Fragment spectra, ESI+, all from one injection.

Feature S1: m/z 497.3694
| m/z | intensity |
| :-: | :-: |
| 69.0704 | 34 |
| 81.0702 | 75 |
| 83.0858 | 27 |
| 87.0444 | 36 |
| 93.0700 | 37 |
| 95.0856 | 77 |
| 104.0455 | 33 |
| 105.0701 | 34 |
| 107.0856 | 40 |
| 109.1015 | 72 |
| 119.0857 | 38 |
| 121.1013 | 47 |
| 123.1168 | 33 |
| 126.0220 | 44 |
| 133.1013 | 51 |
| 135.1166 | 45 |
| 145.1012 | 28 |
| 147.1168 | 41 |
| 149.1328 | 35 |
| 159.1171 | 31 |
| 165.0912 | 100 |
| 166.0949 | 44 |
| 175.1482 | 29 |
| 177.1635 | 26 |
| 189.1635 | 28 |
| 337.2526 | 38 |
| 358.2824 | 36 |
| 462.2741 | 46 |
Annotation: Low-mass fragments fit 159.1171 C12H15+, 149.1328 C11H17+, 147.1168 C11H15+, 145.1012 C11H13+, 135.1166 C10H15+, 133.1013 C10H13+, 123.1168 C9H15+, 121.1013 C9H13+, 119.0857 C9H11+, 109.1015 C8H13+, 107.0856 C8H11+, 105.0701 C8H9+, 95.0856 C7H11+, 93.0700 C7H9+, 87.0444 C4H7O2+, 83.0858 C6H11+, 81.0702 C6H9+, 69.0704 C5H9+. Formula candidates: C26H49N4O5+ 0.12. RT = 296 s

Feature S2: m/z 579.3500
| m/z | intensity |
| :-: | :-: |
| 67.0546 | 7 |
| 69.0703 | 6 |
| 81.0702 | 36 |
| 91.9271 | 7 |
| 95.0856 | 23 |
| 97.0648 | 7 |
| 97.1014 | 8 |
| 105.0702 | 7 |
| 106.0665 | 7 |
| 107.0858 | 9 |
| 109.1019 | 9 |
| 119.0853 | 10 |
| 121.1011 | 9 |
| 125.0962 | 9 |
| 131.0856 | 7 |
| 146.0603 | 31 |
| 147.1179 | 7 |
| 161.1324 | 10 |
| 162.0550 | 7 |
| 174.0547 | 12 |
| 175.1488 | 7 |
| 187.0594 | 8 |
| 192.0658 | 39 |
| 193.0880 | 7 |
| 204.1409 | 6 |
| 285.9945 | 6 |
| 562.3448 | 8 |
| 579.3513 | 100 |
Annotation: Low-mass fragments fit 161.1324 C12H17+, 131.0856 C10H11+, 125.0962 C8H13O+, 121.1011 C9H13+, 119.0853 C9H11+, 109.1019 C8H13+, 107.0858 C8H11+, 105.0702 C8H9+, 97.1014 C7H13+, 97.0648 C6H9O+, 95.0856 C7H11+, 81.0702 C6H9+, 69.0703 C5H9+, 67.0546 C5H7+. RT = 297 s

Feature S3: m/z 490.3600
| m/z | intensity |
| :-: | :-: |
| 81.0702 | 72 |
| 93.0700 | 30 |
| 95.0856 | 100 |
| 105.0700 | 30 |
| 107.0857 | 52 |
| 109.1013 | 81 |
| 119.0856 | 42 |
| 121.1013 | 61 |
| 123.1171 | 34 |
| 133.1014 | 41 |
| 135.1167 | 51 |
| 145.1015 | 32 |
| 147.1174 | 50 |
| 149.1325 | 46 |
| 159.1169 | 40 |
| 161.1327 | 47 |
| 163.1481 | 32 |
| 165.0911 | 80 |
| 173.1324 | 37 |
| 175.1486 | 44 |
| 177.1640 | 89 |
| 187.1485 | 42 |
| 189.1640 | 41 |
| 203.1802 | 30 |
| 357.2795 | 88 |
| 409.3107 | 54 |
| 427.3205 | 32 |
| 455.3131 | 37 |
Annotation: Ion formula probably C30H49O5+. What was isolated is the M+1 isotope of that ion. RT = 297 s

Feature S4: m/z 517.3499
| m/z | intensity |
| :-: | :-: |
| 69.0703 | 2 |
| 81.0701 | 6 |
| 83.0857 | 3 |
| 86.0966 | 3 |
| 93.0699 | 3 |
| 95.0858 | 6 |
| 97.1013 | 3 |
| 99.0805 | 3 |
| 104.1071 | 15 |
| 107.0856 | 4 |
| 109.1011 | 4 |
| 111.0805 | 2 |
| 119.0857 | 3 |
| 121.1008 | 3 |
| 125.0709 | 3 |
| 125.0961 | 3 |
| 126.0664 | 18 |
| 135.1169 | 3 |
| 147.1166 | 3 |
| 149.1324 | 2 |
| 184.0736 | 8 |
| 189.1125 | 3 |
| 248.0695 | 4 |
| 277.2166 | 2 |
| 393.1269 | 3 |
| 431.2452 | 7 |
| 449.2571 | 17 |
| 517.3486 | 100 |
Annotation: Low-mass fragments fit 149.1324 C11H17+, 147.1166 C11H15+, 135.1169 C10H15+, 121.1008 C9H13+, 119.0857 C9H11+, 111.0805 C7H11O+, 109.1011 C8H13+, 107.0856 C8H11+, 104.1071 C5H14NO+, 99.0805 C6H11O+, 97.1013 C7H13+, 95.0858 C7H11+, 93.0699 C7H9+, 86.0966 C5H12N+, 83.0857 C6H11+, 81.0701 C6H9+, 69.0703 C5H9+. Possible markers: 104.1071 (choline). RT = 298 s

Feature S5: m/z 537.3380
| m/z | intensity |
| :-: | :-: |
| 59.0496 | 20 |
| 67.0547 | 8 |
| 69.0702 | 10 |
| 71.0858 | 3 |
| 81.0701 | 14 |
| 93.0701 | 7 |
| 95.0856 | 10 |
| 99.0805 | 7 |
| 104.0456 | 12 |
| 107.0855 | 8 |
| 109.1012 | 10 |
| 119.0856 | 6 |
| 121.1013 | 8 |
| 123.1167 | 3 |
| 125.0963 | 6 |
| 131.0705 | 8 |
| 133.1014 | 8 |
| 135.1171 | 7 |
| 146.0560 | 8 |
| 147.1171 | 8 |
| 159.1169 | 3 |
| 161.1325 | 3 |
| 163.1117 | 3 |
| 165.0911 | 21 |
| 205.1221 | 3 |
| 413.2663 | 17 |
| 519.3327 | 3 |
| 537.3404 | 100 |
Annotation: Low-mass fragments fit 161.1325 C12H17+, 159.1169 C12H15+, 147.1171 C11H15+, 135.1171 C10H15+, 133.1014 C10H13+, 131.0705 C6H11O3+, 125.0963 C8H13O+, 123.1167 C9H15+, 121.1013 C9H13+, 119.0856 C9H11+, 109.1012 C8H13+, 107.0855 C8H11+, 99.0805 C6H11O+, 95.0856 C7H11+, 93.0701 C7H9+, 81.0701 C6H9+, 71.0858 C5H11+, 69.0702 C5H9+, 67.0547 C5H7+, 59.0496 C3H7O+. RT = 299 s

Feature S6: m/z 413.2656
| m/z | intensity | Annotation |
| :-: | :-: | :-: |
| 67.0547 | 4 | C5H7+ |
| 69.0703 | 7 | C5H9+ |
| 81.0701 | 7 | C6H9+ |
| 83.0859 | 2 | C6H11+ |
| 93.0699 | 5 | C7H9+ |
| 95.0856 | 9 | C7H11+ |
| 105.0700 | 2 | C8H9+ |
| 107.0855 | 6 | C8H11+ |
| 109.1013 | 6 | C8H13+ |
| 119.0857 | 5 | C9H11+ |
| 121.1011 | 5 | C9H13+ |
| 123.1167 | 4 | C9H15+ |
| 133.1015 | 2 | C10H13+ |
| 135.1169 | 2 | C10H15+ |
| 145.1012 | 5 | C11H13+ |
| 147.1171 | 6 | C11H15+ |
| 149.1322 | 2 | C11H17+ |
| 159.1169 | 4 | C12H15+ |
| 161.1331 | 5 | C12H17+ |
| 163.1480 | 2 | C12H19+ |
| 173.1342 | 3 |  |
| 175.1482 | 2 | C13H19+ |
| 213.1642 | 4 | C16H21+ |
| 337.2550 | 7 |  |
| 355.2643 | 16 | C24H35O2+ (H3NaO2 lost) |
| 373.2748 | 4 | C24H37O3+ (HNaO lost) |
| 395.2963 | 6 |  |
| 413.2671 | 100 | C24H38NaO4+ (precursor) |
Annotation: [M+Na]+ of C24H38O4; a weak lead is 7alpha-hydroxy-3-oxo-5beta-cholan-24-oate, CC(CCC(=O)O)C1CCC2C3C(O)CC4CC(=O)CCC4(C)C3CCC12C or something close to it. RT = 300 s.
Ranked candidates for C24H38O4 [M+Na]+: Apocholic acid, CC(CCC(=O)O)C1CCC2=C3CCC4CC(O)CCC4(C)C3CC(O)C21C 0.20; 7alpha-hydroxy-3-oxo-5beta-cholan-24-oate, CC(CCC(=O)O)C1CCC2C3C(O)CC4CC(=O)CCC4(C)C3CCC12C 0.10; 3beta,6beta-Dihydroxychol-4-en-24-oic Acid, CC(CCC(=O)O)C1CCC2C3CC(O)C4=CC(O)CCC4(C)C3CCC12C 0.06; COC(=O)CC(C)C1CCC2C3C(O)CC4CC(=O)CCC4(C)C3CCC12C 0.04; not listed 0.60

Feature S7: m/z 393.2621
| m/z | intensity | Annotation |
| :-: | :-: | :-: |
| 57.0704 | 2 | C4H9+ |
| 67.0546 | 2 | C5H7+ |
| 69.0703 | 5 | C5H9+ |
| 71.0859 | 6 | C5H11+ |
| 81.0700 | 8 | C6H9+ |
| 83.0857 | 4 | C6H11+ |
| 85.0286 | 7 | C4H5O2+ |
| 91.0541 | 2 | C7H7+ |
| 95.0855 | 7 | C7H11+ |
| 97.1012 | 2 | C7H13+ |
| 99.0805 | 2 | C6H11O+ |
| 107.0854 | 5 | C8H11+ |
| 109.1012 | 5 | C8H13+ |
| 114.0913 | 6 |  |
| 115.0366 | 11 | C3H8NaO3+ |
| 116.0706 | 3 |  |
| 121.1014 | 2 | C9H13+ |
| 131.1178 | 4 |  |
| 133.1011 | 2 | C10H13+ |
| 145.1011 | 2 | C11H13+ |
| 149.0235 | 13 |  |
| 150.0269 | 5 |  |
| 157.1016 | 5 | C12H13+ |
| 159.1173 | 2 | C12H15+ |
| 161.1322 | 2 | C12H17+ |
| 231.1730 | 4 | C14H24NaO+ |
| 357.2405 | 3 |  |
| 393.2614 | 100 | C21H38NaO5+ (precursor) |
Annotation: Ion C21H38NaO5+, likely [M+Na]+ of C21H38O5; structure open. RT = 302 s

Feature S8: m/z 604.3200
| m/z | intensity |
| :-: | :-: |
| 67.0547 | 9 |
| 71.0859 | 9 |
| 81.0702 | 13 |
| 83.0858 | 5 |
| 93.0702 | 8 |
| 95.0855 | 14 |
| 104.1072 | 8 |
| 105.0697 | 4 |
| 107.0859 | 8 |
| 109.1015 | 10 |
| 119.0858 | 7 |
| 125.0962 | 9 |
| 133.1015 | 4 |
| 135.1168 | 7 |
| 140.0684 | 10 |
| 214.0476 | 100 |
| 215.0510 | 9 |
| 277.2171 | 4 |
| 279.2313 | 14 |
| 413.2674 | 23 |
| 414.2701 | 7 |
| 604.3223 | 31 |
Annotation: Low-mass fragments fit 135.1168 C10H15+, 125.0962 C8H13O+, 119.0858 C9H11+, 109.1015 C8H13+, 107.0859 C8H11+, 104.1072 C5H14NO+, 95.0855 C7H11+, 93.0702 C7H9+, 81.0702 C6H9+, 71.0859 C5H11+, 67.0547 C5H7+. RT = 302 s

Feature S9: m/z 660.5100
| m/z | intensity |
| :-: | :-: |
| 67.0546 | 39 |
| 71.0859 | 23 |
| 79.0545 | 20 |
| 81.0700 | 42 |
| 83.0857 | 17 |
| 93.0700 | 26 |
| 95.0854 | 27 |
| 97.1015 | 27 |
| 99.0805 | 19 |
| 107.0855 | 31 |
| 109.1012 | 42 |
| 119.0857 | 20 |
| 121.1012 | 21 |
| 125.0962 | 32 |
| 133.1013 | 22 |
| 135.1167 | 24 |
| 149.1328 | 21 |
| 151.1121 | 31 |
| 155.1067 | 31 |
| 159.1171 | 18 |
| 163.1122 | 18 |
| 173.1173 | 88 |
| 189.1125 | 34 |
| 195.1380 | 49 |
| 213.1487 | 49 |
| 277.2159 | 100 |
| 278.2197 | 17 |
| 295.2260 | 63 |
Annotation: Low-mass fragments fit 163.1122 C11H15O+, 159.1171 C12H15+, 155.1067 C9H15O2+, 151.1121 C10H15O+, 149.1328 C11H17+, 135.1167 C10H15+, 133.1013 C10H13+, 125.0962 C8H13O+, 121.1012 C9H13+, 119.0857 C9H11+, 109.1012 C8H13+, 107.0855 C8H11+, 99.0805 C6H11O+, 97.1015 C7H13+, 95.0854 C7H11+, 93.0700 C7H9+, 83.0857 C6H11+, 81.0700 C6H9+, 79.0545 C6H7+, 71.0859 C5H11+, 67.0546 C5H7+. Formula candidates: C40H71NO4P+ 0.14. RT = 302 s

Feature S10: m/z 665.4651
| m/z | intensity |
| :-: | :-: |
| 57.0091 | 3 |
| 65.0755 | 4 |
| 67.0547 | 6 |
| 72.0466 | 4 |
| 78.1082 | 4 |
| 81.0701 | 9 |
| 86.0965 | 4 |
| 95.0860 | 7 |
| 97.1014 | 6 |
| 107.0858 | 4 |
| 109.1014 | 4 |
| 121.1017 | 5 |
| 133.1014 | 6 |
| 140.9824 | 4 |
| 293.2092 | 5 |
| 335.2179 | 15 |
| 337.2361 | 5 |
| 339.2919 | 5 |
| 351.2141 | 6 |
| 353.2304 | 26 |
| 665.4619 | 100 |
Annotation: Ion formula probably C34H66NO11+. What was isolated is the M+1 isotope of that ion. RT = 303 s

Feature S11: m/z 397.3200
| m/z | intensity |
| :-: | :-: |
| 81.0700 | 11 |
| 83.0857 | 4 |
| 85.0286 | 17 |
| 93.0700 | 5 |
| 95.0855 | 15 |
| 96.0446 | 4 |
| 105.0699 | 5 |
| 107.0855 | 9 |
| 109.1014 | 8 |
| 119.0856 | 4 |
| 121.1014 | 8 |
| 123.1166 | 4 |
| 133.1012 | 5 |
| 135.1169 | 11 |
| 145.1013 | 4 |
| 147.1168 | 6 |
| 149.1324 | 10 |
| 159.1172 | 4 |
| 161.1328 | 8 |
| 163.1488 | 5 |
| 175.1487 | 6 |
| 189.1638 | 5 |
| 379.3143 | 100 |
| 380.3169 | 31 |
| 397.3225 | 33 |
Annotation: Low-mass fragments fit 161.1328 C12H17+, 149.1324 C11H17+, 147.1168 C11H15+, 135.1169 C10H15+, 121.1014 C9H13+, 109.1014 C8H13+, 107.0855 C8H11+, 95.0855 C7H11+, 85.0286 C4H5O2+, 81.0700 C6H9+. RT = 304 s

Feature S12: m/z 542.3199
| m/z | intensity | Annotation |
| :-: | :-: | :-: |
| 59.0496 | 14 | C3H7O+ |
| 81.0700 | 5 | C6H9+ |
| 86.0966 | 18 | C5H12N+ |
| 95.0857 | 5 | C7H11+ |
| 104.1071 | 100 | C5H14NO+ |
| 105.1105 | 5 |  |
| 131.0703 | 5 | C6H11O3+ |
| 146.9819 | 19 | C2H5NaO4P+ |
| 483.2487 | 35 | C23H41NaO7P+ (C3H9N lost) |
| 484.2516 | 9 |  |
| 542.3204 | 8 | C26H50NNaO7P+ (precursor) |
Annotation: Ion C26H50NNaO7P+, likely [M+Na]+ of C26H50NO7P; structure open. Likely class: Glycerophospholipids. RT = 304 s

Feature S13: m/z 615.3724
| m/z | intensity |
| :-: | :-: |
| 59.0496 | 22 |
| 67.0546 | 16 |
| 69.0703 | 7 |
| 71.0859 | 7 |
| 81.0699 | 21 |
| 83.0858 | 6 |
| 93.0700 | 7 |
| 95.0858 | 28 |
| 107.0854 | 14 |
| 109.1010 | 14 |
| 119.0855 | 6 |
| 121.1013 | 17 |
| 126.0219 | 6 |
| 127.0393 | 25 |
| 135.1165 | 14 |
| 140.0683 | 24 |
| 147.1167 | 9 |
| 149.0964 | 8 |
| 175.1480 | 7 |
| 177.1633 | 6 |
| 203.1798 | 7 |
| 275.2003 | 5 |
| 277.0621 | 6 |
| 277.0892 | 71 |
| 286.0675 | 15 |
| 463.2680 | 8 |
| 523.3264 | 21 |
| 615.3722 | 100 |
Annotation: Low-mass fragments fit 149.0964 C10H13O+, 147.1167 C11H15+, 135.1165 C10H15+, 127.0393 C6H7O3+, 121.1013 C9H13+, 119.0855 C9H11+, 109.1010 C8H13+, 107.0854 C8H11+, 95.0858 C7H11+, 93.0700 C7H9+, 83.0858 C6H11+, 81.0699 C6H9+, 71.0859 C5H11+, 69.0703 C5H9+, 67.0546 C5H7+, 59.0496 C3H7O+. RT = 304 s

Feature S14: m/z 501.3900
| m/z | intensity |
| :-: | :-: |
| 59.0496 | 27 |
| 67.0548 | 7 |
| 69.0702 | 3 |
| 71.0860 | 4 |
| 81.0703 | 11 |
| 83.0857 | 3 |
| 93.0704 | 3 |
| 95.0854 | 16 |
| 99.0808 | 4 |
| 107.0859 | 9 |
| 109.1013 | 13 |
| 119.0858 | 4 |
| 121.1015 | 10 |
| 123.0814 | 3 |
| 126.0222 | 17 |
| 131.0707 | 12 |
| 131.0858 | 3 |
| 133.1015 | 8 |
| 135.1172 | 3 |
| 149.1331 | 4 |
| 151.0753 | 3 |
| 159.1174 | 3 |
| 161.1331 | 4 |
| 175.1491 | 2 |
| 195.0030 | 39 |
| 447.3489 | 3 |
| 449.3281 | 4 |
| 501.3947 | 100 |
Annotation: Low-mass fragments fit 161.1331 C12H17+, 159.1174 C12H15+, 149.1331 C11H17+, 135.1172 C10H15+, 133.1015 C10H13+, 131.0858 C10H11+, 131.0707 C6H11O3+, 121.1015 C9H13+, 119.0858 C9H11+, 109.1013 C8H13+, 107.0859 C8H11+, 99.0808 C6H11O+, 95.0854 C7H11+, 93.0704 C7H9+, 83.0857 C6H11+, 81.0703 C6H9+, 71.0860 C5H11+, 69.0702 C5H9+, 67.0548 C5H7+, 59.0496 C3H7O+. RT = 304 s

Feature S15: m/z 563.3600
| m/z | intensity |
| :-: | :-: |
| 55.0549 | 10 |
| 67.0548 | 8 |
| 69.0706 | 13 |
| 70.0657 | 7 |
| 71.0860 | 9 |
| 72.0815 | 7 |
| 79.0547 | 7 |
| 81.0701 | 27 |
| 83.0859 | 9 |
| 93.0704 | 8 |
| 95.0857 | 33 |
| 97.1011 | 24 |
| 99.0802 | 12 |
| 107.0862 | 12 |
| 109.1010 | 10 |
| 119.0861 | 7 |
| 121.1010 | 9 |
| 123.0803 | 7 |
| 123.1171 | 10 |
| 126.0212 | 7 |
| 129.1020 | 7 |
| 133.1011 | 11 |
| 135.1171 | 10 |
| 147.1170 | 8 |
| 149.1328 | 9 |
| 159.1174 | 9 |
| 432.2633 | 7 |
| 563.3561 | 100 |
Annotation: Low-mass fragments fit 159.1174 C12H15+, 149.1328 C11H17+, 147.1170 C11H15+, 135.1171 C10H15+, 133.1011 C10H13+, 123.1171 C9H15+, 121.1010 C9H13+, 119.0861 C9H11+, 109.1010 C8H13+, 107.0862 C8H11+, 97.1011 C7H13+, 95.0857 C7H11+, 93.0704 C7H9+, 83.0859 C6H11+, 81.0701 C6H9+, 79.0547 C6H7+, 72.0815 C4H10N+, 71.0860 C5H11+, 70.0657 C4H8N+, 69.0706 C5H9+, 67.0548 C5H7+, 55.0549 C4H7+. Possible markers: 70.0657 (proline immonium). RT = 304 s

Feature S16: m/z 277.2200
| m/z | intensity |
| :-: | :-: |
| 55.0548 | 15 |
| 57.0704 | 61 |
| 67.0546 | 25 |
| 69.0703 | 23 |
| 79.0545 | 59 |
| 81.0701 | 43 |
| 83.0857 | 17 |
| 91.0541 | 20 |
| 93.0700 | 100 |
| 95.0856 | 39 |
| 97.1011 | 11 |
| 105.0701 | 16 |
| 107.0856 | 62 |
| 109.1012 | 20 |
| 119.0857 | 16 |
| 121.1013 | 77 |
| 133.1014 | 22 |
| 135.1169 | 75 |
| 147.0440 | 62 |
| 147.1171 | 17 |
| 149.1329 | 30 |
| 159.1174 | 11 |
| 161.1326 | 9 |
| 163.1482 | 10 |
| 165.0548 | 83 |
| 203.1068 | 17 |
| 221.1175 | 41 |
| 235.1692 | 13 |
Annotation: Low-mass fragments fit 69.0703 C5H9+, 67.0546 C5H7+, 57.0704 C4H9+, 55.0548 C4H7+. RT = 305 s

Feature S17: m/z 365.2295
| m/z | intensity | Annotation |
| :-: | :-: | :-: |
| 57.0703 | 2 | C4H9+ |
| 67.0546 | 2 | C5H7+ |
| 69.0702 | 2 | C5H9+ |
| 71.0856 | 1 | C5H11+ |
| 81.0701 | 4 | C6H9+ |
| 83.0856 | 1 | C6H11+ |
| 91.9250 | 1 |  |
| 93.0697 | 1 | C7H9+ |
| 95.0856 | 4 | C7H11+ |
| 107.0854 | 2 | C8H11+ |
| 109.1011 | 5 | C8H13+ |
| 119.0857 | 1 | C9H11+ |
| 121.1012 | 4 | C9H13+ |
| 123.0440 | 1 | C7H7O2+ |
| 123.1166 | 1 | C9H15+ |
| 124.0064 | 9 |  |
| 147.1562 | 1 |  |
| 159.1169 | 1 | C12H15+ |
| 161.1332 | 1 | C12H17+ |
| 199.1698 | 1 | C12H23O2+ |
| 209.1142 | 1 | C10H18NaO3+ |
| 236.9968 | 1 |  |
| 318.2418 | 1 |  |
| 320.2590 | 1 |  |
| 323.1163 | 1 |  |
| 347.2599 | 1 |  |
| 348.2565 | 12 |  |
| 365.2299 | 100 | C19H34NaO5+ (precursor) |
Annotation: Ion formula probably C19H34NaO5+. Another ion of the same compound would help confirm this. RT = 305 s

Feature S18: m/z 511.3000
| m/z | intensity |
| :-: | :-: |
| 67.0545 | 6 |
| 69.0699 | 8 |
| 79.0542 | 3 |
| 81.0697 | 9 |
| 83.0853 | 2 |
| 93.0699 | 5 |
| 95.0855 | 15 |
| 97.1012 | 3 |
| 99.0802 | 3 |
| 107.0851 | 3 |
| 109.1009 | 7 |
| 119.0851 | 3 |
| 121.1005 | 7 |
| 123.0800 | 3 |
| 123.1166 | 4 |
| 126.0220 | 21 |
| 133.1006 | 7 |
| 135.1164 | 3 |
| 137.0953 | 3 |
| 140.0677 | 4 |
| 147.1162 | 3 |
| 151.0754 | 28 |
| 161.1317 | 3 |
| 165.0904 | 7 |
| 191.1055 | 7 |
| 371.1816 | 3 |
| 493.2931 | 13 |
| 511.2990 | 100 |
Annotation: Formula candidates: C26H43N2O8+ 0.67. Assuming C26H43N2O8+: main product ions: 493.2931 C26H41N2O7+, 371.1816 C17H27N2O7+, 165.0904 C10H13O2+, 161.1317 C12H17+, 151.0754 C9H11O2+, 147.1162 C11H15+, 137.0953 C9H13O+, 135.1164 C10H15+, 133.1006 C10H13+, 123.1166 C9H15+, 123.0800 C8H11O+, 121.1005 C9H13+, 119.0851 C9H11+, 109.1009 C8H13+, 107.0851 C8H11+, 99.0802 C6H11O+, 97.1012 C7H13+, 95.0855 C7H11+, 93.0699 C7H9+, 83.0853 C6H11+, 81.0697 C6H9+, 79.0542 C6H7+, 69.0699 C5H9+, 67.0545 C5H7+. RT = 306 s

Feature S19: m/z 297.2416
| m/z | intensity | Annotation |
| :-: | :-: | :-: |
| 55.0547 | 13 | C4H7+ |
| 57.0704 | 17 | C4H9+ |
| 67.0546 | 41 | C5H7+ |
| 69.0702 | 31 | C5H9+ |
| 71.0494 | 16 | C4H7O+ |
| 71.0858 | 15 | C5H11+ |
| 79.0544 | 13 | C6H7+ |
| 81.0701 | 97 | C6H9+ |
| 83.0857 | 25 | C6H11+ |
| 85.0650 | 16 | C5H9O+ |
| 93.0700 | 23 | C7H9+ |
| 95.0856 | 100 | C7H11+ |
| 97.0648 | 14 | C6H9O+ |
| 97.1013 | 21 | C7H13+ |
| 107.0855 | 26 | C8H11+ |
| 109.1013 | 61 | C8H13+ |
| 121.1012 | 36 | C9H13+ |
| 123.1169 | 31 | C9H15+ |
| 131.0856 | 12 | C10H11+ |
| 133.1012 | 18 | C10H13+ |
| 135.1168 | 27 | C10H15+ |
| 137.1327 | 13 | C10H17+ |
| 147.1168 | 17 | C11H15+ |
| 149.1327 | 17 | C11H17+ |
| 161.1326 | 22 | C12H17+ |
| 243.2108 | 14 | C18H27+ (3 H2O lost) |
| 261.2208 | 23 | C18H29O+ (2 H2O lost) |
| 279.2319 | 31 | C18H31O2+ (H2O lost) |
Annotation: A weak lead: FA 18:1;O2, C18H34O4, [M+H-H2O]+. RT = 307 s

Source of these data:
Organism: Mus musculus
Instrument: Q Exactive
Study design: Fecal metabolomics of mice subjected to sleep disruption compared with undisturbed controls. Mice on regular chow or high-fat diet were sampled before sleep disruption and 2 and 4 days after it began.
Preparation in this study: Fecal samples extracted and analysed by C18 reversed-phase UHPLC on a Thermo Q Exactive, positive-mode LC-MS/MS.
Run details: method: C18 RP UHPLC, Q Exactive, positive mode; medium: regular chow diet; time: day 4 of sleep disruption; treatment: sleep disruption; latitude and longitude as deposited: 42.06 N, 87.67 W; material: feces; strain: C57BL/6N
Title: ONR MouseStudy
